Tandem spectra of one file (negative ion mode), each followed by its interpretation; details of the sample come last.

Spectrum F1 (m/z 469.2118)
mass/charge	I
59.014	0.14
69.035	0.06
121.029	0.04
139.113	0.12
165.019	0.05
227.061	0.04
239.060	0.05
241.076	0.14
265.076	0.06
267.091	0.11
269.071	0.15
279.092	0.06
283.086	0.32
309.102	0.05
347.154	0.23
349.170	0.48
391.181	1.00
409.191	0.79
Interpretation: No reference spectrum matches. Ranked ion formulas (unconfirmed): C20H39O8P2-, score 0.45. Neutral losses: C2H4O2 to 409.191. Fragments with one fitting formula: 139.113 C9H15O-, 69.035 C4H5O-, 59.014 C2H3O2-. Energy setting: 27.5.

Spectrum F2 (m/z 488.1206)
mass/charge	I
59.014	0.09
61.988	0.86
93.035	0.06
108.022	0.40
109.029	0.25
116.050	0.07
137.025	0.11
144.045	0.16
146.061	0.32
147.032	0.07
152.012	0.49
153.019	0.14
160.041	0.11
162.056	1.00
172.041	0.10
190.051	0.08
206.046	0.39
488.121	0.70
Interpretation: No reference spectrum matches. Ranked ion formulas (unconfirmed): C23H22NO11-, score 0.63; C24H26NO6S2-, score 0.15. Under C23H22NO11-: fragment formulas: 206.046 C10H8NO4-, 190.051 C10H8NO3-, 172.041 C10H6NO2-, 162.056 C9H8NO2-, 160.041 C9H6NO2-, 153.019 C7H5O4-, 146.061 C9H8NO-, 144.045 C9H6NO-, 137.025 C7H5O3-, 116.050 C8H6N-, 109.029 C6H5O2-, 93.035 C6H5O-, 59.014 C2H3O2-. Energy setting: 27.5.

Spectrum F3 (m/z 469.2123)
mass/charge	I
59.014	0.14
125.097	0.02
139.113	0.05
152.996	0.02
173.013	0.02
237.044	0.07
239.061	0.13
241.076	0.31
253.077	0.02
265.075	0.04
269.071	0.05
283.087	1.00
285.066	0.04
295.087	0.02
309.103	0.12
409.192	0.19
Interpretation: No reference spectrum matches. Ranked ion formulas (unconfirmed): C20H39O8P2-, score 0.67; C21H33N4O6S-, score 0.10. The first would be C20H40O8P2 as [M-H]-. Under C20H39O8P2-: main product ions: 409.192 C18H35O6P2-, 309.103 C12H23O5P2-, 285.066 C9H19O6P2-, 283.087 C10H21O5P2-, 269.071 C9H19O5P2-, 265.075 C10H19O4P2-, 241.076 C8H19O4P2-, 239.061 C8H17O4P2-, 237.044 C8H15O4P2-, 139.113 C9H15O-, 59.014 C2H3O2-. Neutral losses: C2H4O2 to 409.192. Energy setting: 27.5.

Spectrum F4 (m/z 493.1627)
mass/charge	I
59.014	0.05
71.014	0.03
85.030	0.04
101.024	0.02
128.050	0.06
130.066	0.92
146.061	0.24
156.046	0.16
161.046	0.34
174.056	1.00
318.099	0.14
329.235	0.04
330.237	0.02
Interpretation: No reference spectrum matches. Ranked ion formulas (unconfirmed): C26H25N2O8-, score 0.09. Fragments with one fitting formula: 161.046 C6H9O5-, 130.066 C9H8N-, 128.050 C9H6N-. Possible markers: 161.046 (hexose fragment). Energy setting: 27.5.

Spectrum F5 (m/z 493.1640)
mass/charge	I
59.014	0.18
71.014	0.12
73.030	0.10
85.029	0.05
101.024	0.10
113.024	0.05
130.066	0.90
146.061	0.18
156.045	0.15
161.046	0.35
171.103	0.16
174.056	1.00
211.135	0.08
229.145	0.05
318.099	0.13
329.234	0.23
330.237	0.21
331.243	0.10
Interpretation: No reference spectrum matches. Formula: undetermined. Fragments with one fitting formula: 161.046 C6H9O5-, 130.066 C9H8N-, 101.024 C4H5O3-, 73.030 C3H5O2-, 71.014 C3H3O2-, 59.014 C2H3O2-. Possible markers: 161.046 (hexose fragment). Energy setting: 27.5.

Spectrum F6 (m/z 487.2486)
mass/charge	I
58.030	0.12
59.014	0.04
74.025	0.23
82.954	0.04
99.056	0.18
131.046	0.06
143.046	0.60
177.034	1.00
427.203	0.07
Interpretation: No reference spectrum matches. Ranked ion formulas (unconfirmed): C23H39N2O7S-, score 0.17. Fragments with one fitting formula: 143.046 C5H7N2O3-, 99.056 C4H7N2O-, 74.025 C2H4NO2-, 58.030 C2H4NO-. Possible markers: 74.025 (glycinate). Energy setting: 27.5.

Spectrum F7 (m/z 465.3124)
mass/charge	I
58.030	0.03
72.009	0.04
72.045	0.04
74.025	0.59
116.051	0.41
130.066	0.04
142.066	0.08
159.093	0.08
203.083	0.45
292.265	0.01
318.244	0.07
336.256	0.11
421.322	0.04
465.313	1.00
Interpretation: A weak lead: FA 18:2 amide of tryptophan, C29H42N2O3, [M-H]-. Estimated probability 0.64. Energy setting: 27.5.
Annotated peaks: 58.030 C2H4NO-; 72.009 C2H2NO2-; 72.045 C3H6NO-; 74.025 C2H4NO2-; 116.051 C8H6N-; 130.066 C9H8N-; 142.066 C10H8N-; 159.093 C10H11N2-; 203.083 C11H11N2O2-; 318.244 C20H32NO2-; 336.256 C23H32N2-•; 421.322 C28H41N2O-; 465.313 precursor

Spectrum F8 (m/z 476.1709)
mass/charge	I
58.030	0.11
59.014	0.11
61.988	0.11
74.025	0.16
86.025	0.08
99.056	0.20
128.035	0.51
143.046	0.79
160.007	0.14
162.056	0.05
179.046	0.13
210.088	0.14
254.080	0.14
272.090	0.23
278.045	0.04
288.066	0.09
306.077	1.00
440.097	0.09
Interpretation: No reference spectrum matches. Ranked ion formulas (unconfirmed): C19H30N3O9S-, score 0.46. Fragments with one fitting formula: 143.046 C5H7N2O3-, 128.035 C5H6NO3-, 99.056 C4H7N2O-, 86.025 C3H4NO2-, 74.025 C2H4NO2-, 59.014 C2H3O2-, 58.030 C2H4NO-. Possible markers: 74.025 (glycinate). Energy setting: 27.5.

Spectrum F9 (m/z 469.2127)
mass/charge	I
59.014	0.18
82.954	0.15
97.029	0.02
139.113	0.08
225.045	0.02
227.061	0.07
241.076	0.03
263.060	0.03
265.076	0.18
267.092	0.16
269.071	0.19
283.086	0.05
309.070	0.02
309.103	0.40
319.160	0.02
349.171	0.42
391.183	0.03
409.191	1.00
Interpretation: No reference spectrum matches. Ranked ion formulas (unconfirmed): C21H33N4O6S-, score 0.13. Neutral losses: C2H4O2 to 409.191. Fragments with one fitting formula: 139.113 C9H15O-, 59.014 C2H3O2-. Energy setting: 27.5.

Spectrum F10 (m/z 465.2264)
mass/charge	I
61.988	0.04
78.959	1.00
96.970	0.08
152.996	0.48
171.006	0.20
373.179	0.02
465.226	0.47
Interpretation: Likely the lipid LPA 18:2;O2 (C21H39O9P, [M-H]-). Estimated probability 0.87. Energy setting: 27.5.
Annotated peaks: 78.959 O3P-; 96.970 H2O4P-; 152.996 C3H6O5P-; 171.006 C3H8O6P-; 465.226 precursor

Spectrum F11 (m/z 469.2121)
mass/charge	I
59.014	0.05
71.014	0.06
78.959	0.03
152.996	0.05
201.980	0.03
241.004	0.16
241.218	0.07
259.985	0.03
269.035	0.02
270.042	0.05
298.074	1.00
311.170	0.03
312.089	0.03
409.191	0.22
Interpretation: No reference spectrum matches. Ranked ion formulas (unconfirmed): C20H39O8P2-, score 0.51. The first would be C20H40O8P2 as [M-H]-. Under C20H39O8P2-: main product ions: 409.191 C18H35O6P2-, 241.218 C15H29O2-, 241.004 C6H11O6P2-, 152.996 C3H6O5P-, 71.014 C3H3O2-, 59.014 C2H3O2-. Neutral losses: C2H4O2 to 409.191. Energy setting: 27.5.

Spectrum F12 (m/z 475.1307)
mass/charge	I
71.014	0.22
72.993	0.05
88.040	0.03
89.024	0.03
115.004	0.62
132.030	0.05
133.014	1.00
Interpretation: Ion formula probably C16H27O16-. Estimated probability 0.51. Energy setting: 27.5.
Annotated peaks: 71.014 C3H3O2-; 72.993 C2HO3-; 115.004 C4H3O4-; 133.014 C4H5O5-

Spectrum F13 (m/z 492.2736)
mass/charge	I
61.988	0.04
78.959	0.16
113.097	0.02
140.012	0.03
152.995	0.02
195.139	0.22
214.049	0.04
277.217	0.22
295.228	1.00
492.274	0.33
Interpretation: A weak lead: LPE 18:2;O, C23H44NO8P, [M-H]-. Estimated probability 0.91. Energy setting: 27.5.
Annotated peaks: 78.959 O3P-; 195.139 C12H19O2-; 277.217 C18H29O2-; 295.228 C18H31O3-; 492.274 precursor

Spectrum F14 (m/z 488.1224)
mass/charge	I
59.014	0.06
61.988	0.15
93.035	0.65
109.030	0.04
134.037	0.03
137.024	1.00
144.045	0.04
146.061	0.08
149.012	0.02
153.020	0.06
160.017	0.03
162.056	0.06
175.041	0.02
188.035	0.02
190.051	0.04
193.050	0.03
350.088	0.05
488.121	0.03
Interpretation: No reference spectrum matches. Formula: undetermined. Fragments with one fitting formula: 93.035 C6H5O-, 59.014 C2H3O2-. Possible markers: 93.035 (phenolate). Energy setting: 27.5.

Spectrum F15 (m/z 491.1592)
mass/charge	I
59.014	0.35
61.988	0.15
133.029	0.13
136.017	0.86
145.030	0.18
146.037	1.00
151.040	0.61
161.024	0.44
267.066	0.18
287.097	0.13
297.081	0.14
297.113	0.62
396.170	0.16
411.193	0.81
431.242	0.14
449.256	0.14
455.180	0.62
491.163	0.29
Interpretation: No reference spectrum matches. Ranked ion formulas (unconfirmed): C24H28ClN2O7-, score 0.18. Neutral losses: HPO3 to 411.193. Fragments with one fitting formula: 59.014 C2H3O2-. Energy setting: 27.5.

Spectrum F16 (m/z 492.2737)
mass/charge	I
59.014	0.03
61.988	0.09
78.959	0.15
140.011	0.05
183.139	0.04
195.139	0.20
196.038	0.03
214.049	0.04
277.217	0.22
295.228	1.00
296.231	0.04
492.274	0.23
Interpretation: A weak lead: LPE 18:2;O, C23H44NO8P, [M-H]-. Estimated probability 0.90. Energy setting: 27.5.
Annotated peaks: 78.959 O3P-; 140.011 C2H7NO4P-; 183.139 C11H19O2-; 195.139 C12H19O2-; 277.217 C18H29O2-; 295.228 C18H31O3-; 492.274 precursor

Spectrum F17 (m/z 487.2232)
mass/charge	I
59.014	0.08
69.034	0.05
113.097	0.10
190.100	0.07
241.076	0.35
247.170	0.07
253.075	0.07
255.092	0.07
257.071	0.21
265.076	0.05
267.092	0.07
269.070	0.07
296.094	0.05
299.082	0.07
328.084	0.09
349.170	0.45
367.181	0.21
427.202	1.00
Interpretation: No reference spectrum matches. Ranked ion formulas (unconfirmed): C29H31N2O5-, score 0.56. The first would be C29H32N2O5 as [M-H]-. Under C29H31N2O5-: fragment formulas: 427.202 C27H27N2O3-, 367.181 C25H23N2O-, 349.170 C25H21N2-, 299.082 C19H11N2O2-, 267.092 C19H11N2-, 257.071 C17H9N2O-, 255.092 C18H11N2-, 247.170 C16H23O2-, 241.076 C17H9N2-, 113.097 C7H13O-, 69.034 C4H5O-, 59.014 C2H3O2-. Neutral losses: C2H4O2 to 427.202. Energy setting: 27.5.

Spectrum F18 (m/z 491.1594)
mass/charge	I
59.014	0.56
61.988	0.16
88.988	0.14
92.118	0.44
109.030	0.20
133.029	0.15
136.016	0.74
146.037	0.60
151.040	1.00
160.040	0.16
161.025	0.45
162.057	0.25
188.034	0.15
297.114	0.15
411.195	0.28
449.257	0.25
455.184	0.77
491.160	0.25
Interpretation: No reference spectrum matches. Formula: undetermined. Fragments with one fitting formula: 109.030 C6H5O2-, 59.014 C2H3O2-. Energy setting: 27.5.

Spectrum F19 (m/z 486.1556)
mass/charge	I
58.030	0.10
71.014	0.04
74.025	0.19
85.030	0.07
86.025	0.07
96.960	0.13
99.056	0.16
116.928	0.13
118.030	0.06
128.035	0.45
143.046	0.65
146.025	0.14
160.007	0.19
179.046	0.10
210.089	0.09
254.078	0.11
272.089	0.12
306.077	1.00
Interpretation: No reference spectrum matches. Ranked ion formulas (unconfirmed): C20H28N3O9S-, score 0.14. Fragments with one fitting formula: 143.046 C5H7N2O3-, 128.035 C5H6NO3-, 99.056 C4H7N2O-, 86.025 C3H4NO2-, 85.030 C4H5O2-, 74.025 C2H4NO2-, 58.030 C2H4NO-. Possible markers: 74.025 (glycinate). Energy setting: 27.5.

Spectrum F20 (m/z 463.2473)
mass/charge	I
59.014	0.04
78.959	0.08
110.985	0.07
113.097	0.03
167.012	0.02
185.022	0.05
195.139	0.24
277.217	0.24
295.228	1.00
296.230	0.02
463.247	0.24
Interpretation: C22H40O8P-; most likely C22H41O8P as [M-H]-. No structure assigned. Class: Glycerophospholipids. Estimated probability 0.84. Energy setting: 27.5.
Candidates for C22H41O8P [M-H]-, with the chance of each: CCCCCC1OC1CC=CCCCCCCCC(=O)OCC(O)COP(=O)(O)OC (in silico), p=0.17; CCCCCC(O)C=CC=CCCCCCCCC(=O)OC(CO)COP(=O)(O)OC (in silico), p=0.03; none of these, p=0.80
Annotated peaks: 78.959 O3P-; 110.985 CH4O4P-; 185.022 C4H10O6P-; 195.139 C12H19O2-; 277.217 C18H29O2-; 295.228 C18H31O3-; 463.247 precursor

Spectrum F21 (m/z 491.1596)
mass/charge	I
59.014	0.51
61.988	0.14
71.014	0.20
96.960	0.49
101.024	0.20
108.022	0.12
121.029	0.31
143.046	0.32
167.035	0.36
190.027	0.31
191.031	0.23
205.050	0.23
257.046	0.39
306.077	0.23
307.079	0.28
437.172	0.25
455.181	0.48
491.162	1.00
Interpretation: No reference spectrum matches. Formula: undetermined. Neutral losses: HCl to 455.181. Fragments with one fitting formula: 143.046 C5H7N2O3-, 101.024 C4H5O3-, 71.014 C3H3O2-, 59.014 C2H3O2-. Energy setting: 27.5.

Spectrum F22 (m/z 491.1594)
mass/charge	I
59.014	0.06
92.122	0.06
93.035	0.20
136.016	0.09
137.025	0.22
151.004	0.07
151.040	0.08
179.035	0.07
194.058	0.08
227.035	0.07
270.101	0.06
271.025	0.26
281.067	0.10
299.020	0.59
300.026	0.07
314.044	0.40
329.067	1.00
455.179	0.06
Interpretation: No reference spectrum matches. Formula: undetermined. Fragments with one fitting formula: 93.035 C6H5O-, 59.014 C2H3O2-. Possible markers: 93.035 (phenolate). Energy setting: 27.5.

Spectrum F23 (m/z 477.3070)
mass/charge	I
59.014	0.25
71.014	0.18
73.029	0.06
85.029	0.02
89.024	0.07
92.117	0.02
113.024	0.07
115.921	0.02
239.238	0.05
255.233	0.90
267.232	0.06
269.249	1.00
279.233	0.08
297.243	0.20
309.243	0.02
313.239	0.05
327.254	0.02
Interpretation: Ion formula probably C24H45O9-. Estimated probability 0.82. Energy setting: 27.5.
Annotated peaks: 59.014 C2H3O2-; 71.014 C3H3O2-; 73.029 C3H5O2-; 89.024 C3H5O3-; 113.024 C5H5O3-; 239.238 C16H31O-; 255.233 C16H31O2-; 267.232 C17H31O2-; 269.249 C17H33O2-; 279.233 C18H31O2-; 297.243 C18H33O3-; 313.239 C18H33O4-

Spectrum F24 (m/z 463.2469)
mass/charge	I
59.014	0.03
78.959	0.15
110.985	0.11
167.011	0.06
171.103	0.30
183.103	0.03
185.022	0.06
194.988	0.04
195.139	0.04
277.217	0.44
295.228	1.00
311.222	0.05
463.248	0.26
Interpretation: C22H40O8P-; most likely C22H41O8P as [M-H]-. No structure assigned. Class: Glycerophospholipids. Estimated probability 0.81. Energy setting: 27.5.
Candidates for C22H41O8P [M-H]-, with the chance of each: CCCCCC1OC1CC=CCCCCCCCC(=O)OCC(O)COP(=O)(O)OC (in silico), p=0.17; CCCCCC(O)C=CC=CCCCCCCCC(=O)OC(CO)COP(=O)(O)OC (in silico), p=0.03; none of these, p=0.80
Annotated peaks: 78.959 O3P-; 110.985 CH4O4P-; 167.011 C4H8O5P-; 171.103 C9H15O3-; 185.022 C4H10O6P-; 277.217 C18H29O2-; 295.228 C18H31O3-; 311.222 C18H31O4-; 463.248 precursor

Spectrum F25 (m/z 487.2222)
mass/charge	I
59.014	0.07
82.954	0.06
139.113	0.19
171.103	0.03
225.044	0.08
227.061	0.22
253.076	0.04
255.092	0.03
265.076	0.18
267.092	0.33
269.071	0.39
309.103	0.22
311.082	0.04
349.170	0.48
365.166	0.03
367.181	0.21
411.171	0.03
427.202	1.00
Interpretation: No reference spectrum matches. Formula: undetermined. Neutral losses: C2H4O2 to 427.202. Fragments with one fitting formula: 139.113 C9H15O-, 59.014 C2H3O2-. Energy setting: 27.5.

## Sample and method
Study organism: Zea mays
MS platform: Q Exactive
Project: Reference metabolome of Zea mays, several tissues, redundant spectra removed
